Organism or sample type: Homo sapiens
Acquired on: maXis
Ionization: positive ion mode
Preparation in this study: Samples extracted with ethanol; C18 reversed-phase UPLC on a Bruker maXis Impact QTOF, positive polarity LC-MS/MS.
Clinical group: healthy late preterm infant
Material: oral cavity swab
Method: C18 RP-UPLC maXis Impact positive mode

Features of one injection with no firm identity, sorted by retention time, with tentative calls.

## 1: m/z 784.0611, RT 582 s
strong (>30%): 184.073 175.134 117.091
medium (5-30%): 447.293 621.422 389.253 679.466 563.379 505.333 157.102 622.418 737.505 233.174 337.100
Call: By mass alone: 157.102 C12H13+. No confident formula. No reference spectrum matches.

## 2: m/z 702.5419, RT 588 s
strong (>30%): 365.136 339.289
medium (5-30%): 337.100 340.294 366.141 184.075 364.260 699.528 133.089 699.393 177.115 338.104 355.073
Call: Tentative composition C39H77NO7P+. This scan alone may not settle the call.

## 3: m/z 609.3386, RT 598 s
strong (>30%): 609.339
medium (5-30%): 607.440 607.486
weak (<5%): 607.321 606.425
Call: Tentative composition C34H50NaO8+. This scan alone may not settle the call.

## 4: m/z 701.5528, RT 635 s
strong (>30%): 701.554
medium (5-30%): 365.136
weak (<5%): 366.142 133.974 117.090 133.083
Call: Tentative composition C38H78NaO9+. This ion alone may not settle the call.

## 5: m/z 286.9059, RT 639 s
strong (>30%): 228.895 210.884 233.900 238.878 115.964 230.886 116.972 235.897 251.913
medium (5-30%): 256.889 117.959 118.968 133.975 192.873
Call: Reads as inorganic or metal-containing ion.

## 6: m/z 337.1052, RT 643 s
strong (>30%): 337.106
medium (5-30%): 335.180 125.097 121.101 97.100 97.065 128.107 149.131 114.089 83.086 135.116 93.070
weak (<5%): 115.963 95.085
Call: Tentative composition C18H18NaO5+. This ion alone may not settle the call.

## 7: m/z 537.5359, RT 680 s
strong (>30%): 282.279 [C18H36NO+]
medium (5-30%): 299.307 [C18H39N2O+] 283.284 281.296 [C18H37N2+] 381.801 336.804 426.798 537.537 [precursor] 300.310
weak (<5%): 318.789
Call: Tentatively N-[2-(hexadecanoylamino)ethyl]hexadecanamide, CCCCCCCCCCCCCCCC(=O)NCCNC(=O)CCCCCCCCCCCCCCC or a related isomer (C34H68N2O2, [M+H]+). Likely class: Fatty Acyls.
Ranked candidates for C34H68N2O2 [M+H]+: N-[2-(hexadecanoylamino)ethyl]hexadecanamide, CCCCCCCCCCCCCCCC(=O)NCCNC(=O)CCCCCCCCCCCCCCC 66%; not listed 34%

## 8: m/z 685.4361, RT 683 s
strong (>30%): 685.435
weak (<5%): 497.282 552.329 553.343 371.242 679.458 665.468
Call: Tentative composition C42H63NaO4P+. This ion alone may not settle the call.

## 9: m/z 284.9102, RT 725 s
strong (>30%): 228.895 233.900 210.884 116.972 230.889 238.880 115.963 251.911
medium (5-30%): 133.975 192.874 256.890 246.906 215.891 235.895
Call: Reads as inorganic or metal-containing ion.
